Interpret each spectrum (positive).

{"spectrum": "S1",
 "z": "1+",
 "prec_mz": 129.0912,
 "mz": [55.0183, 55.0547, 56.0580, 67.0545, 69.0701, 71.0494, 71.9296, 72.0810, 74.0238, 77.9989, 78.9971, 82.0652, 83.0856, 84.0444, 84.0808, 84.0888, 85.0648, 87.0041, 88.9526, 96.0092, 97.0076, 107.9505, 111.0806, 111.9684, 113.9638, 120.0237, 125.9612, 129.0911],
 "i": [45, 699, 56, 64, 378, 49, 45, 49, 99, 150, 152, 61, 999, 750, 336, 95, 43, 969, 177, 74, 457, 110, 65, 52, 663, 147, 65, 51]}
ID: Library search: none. Formula: undetermined. Neutral losses: CH2O2 to 83.0856, C2H4O2 to 69.0701. Small ions: 111.0806 C7H11O+, 84.0808 C5H10N+, 84.0444 C4H6NO+, 83.0856 C6H11+, 82.0652 C5H8N+, 69.0701 C5H9+, 67.0545 C5H7+, 55.0547 C4H7+. Commonly read as 84.0808 (lysine or pipecolate immonium), 84.0444 (glutamate or glutamine fragment), though other structures fit. tR 2.1 min.

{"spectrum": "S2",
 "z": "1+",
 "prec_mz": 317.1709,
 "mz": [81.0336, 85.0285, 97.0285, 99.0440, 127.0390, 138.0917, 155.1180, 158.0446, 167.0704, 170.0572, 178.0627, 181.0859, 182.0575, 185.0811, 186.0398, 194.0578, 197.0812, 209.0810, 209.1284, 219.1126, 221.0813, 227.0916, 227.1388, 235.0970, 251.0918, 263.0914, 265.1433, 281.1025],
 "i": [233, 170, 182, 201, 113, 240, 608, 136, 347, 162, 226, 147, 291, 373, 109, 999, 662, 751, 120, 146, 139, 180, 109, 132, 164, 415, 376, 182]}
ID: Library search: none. Formula: undetermined. Neutral losses: C6H10O5 to 155.1180. Small ions: 155.1180 C8H15N2O+, 138.0917 C8H12NO+, 127.0390 C6H7O3+, 99.0440 C5H7O2+, 97.0285 C5H5O2+, 85.0285 C4H5O2+, 81.0336 C5H5O+. tR 2.2 min.

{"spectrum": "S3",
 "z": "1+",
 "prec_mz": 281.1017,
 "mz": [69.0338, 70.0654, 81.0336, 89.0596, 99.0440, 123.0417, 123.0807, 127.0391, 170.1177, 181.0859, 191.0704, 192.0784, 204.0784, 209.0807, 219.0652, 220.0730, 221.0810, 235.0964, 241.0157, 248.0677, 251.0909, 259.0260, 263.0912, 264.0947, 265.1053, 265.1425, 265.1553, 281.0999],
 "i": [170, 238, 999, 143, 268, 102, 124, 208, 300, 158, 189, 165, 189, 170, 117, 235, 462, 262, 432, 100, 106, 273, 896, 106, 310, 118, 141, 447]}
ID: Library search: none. Formula: undetermined. Neutral losses: H2O to 263.0912, CH2O to 251.0909, CH2O2 to 235.0964, C2H4O2 to 221.0810. Small ions: 127.0391 C6H7O3+, 123.0807 C8H11O+, 99.0440 C5H7O2+, 89.0596 C4H9O2+, 81.0336 C5H5O+, 70.0654 C4H8N+, 69.0338 C4H5O+. Commonly read as 70.0654 (proline immonium), though other structures fit. tR 2.2 min.

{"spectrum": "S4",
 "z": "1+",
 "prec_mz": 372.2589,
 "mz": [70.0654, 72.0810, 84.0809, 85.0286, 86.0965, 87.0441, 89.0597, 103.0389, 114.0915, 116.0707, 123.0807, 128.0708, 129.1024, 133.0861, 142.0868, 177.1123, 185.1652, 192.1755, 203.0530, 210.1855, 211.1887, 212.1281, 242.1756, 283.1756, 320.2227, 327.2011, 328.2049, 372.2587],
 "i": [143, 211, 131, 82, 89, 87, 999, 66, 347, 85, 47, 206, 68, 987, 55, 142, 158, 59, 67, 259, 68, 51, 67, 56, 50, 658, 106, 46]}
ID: Ion formula probably C16H38NO8+. tR 2.3 min.
Peak assignments: m/z 85.0286 C4H5O2+; m/z 87.0441 C4H7O2+; m/z 89.0597 C4H9O2+; m/z 103.0389 C4H7O3+; m/z 123.0807 C8H11O+; m/z 133.0861 C6H13O3+; m/z 177.1123 C8H17O4+; m/z 192.1755 C13H22N+; m/z 210.1855 C13H24NO+; m/z 242.1756 C13H24NO3+; m/z 283.1756 C12H27O7+; m/z 327.2011 C14H31O8+; m/z 372.2587 precursor

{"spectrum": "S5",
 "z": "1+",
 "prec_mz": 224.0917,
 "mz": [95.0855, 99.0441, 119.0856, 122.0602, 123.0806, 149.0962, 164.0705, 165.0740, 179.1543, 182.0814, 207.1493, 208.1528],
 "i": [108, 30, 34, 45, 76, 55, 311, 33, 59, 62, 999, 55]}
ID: C11H14NO4+; most likely C11H13NO4 as [M+H]+. No structure assigned. Much of the strong signal is not assigned to this ion. tR 2.4 min.

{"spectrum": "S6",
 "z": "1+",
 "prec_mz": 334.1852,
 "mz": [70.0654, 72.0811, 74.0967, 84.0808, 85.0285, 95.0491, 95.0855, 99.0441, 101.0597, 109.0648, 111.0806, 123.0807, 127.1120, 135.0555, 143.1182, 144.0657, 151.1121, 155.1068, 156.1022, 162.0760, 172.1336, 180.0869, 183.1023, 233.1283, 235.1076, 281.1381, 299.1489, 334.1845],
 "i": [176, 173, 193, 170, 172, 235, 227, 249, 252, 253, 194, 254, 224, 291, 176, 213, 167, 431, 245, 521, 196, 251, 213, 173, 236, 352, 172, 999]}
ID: Composition C15H28NO7+; not identified further. This scan alone may not settle the call. tR 2.5 min.
Peak assignments: m/z 85.0285 C4H5O2+; m/z 95.0491 C6H7O+; m/z 95.0855 C7H11+; m/z 99.0441 C5H7O2+; m/z 101.0597 C5H9O2+; m/z 109.0648 C7H9O+; m/z 111.0806 C7H11O+; m/z 123.0807 C8H11O+; m/z 127.1120 C8H15O+; m/z 151.1121 C10H15O+; m/z 155.1068 C9H15O2+; m/z 156.1022 C8H14NO2+; m/z 162.0760 C6H12NO4+; m/z 172.1336 C9H18NO2+; m/z 180.0869 C6H14NO5+; m/z 183.1023 C10H15O3+; m/z 281.1381 C15H21O5+; m/z 299.1489 C15H23O6+; m/z 334.1845 precursor

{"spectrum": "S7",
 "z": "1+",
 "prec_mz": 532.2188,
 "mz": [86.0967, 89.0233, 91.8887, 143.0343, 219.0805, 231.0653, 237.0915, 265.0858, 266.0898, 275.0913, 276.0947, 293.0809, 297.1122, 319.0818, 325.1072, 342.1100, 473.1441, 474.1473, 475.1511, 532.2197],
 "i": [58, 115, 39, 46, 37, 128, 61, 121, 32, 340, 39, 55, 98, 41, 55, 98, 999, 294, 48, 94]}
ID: Ion formula probably C27H34NO10+. This scan alone may not settle the call. tR 2.5 min.
Peak assignments: m/z 86.0967 C5H12N+; m/z 89.0233 C3H5O3+; m/z 143.0343 C6H7O4+; m/z 231.0653 C13H11O4+; m/z 237.0915 C16H13O2+; m/z 265.0858 C17H13O3+; m/z 275.0913 C15H15O5+; m/z 293.0809 C18H13O4+; m/z 297.1122 C18H17O4+; m/z 319.0818 C16H15O7+; m/z 325.1072 C19H17O5+; m/z 473.1441 C24H25O10+; m/z 532.2197 precursor

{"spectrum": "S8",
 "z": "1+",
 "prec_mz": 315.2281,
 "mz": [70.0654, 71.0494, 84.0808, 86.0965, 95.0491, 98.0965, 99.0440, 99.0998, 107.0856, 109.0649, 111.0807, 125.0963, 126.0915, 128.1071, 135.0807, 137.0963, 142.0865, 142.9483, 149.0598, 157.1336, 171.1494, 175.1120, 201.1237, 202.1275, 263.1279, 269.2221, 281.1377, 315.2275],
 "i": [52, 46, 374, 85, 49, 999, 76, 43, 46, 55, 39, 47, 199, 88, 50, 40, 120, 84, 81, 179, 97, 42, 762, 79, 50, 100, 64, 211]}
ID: Ion formula probably C16H31N2O4+. tR 2.7 min.
Peak assignments: m/z 70.0654 C4H8N+; m/z 71.0494 C4H7O+; m/z 84.0808 C5H10N+; m/z 86.0965 C5H12N+; m/z 95.0491 C6H7O+; m/z 98.0965 C6H12N+; m/z 99.0440 C5H7O2+; m/z 107.0856 C8H11+; m/z 109.0649 C7H9O+; m/z 125.0963 C8H13O+; m/z 126.0915 C7H12NO+; m/z 128.1071 C7H14NO+; m/z 135.0807 C9H11O+; m/z 137.0963 C9H13O+; m/z 142.0865 C7H12NO2+; m/z 149.0598 C9H9O2+; m/z 157.1336 C8H17N2O+; m/z 171.1494 C9H19N2O+; m/z 201.1237 C9H17N2O3+; m/z 269.2221 C15H29N2O2+; m/z 315.2275 precursor
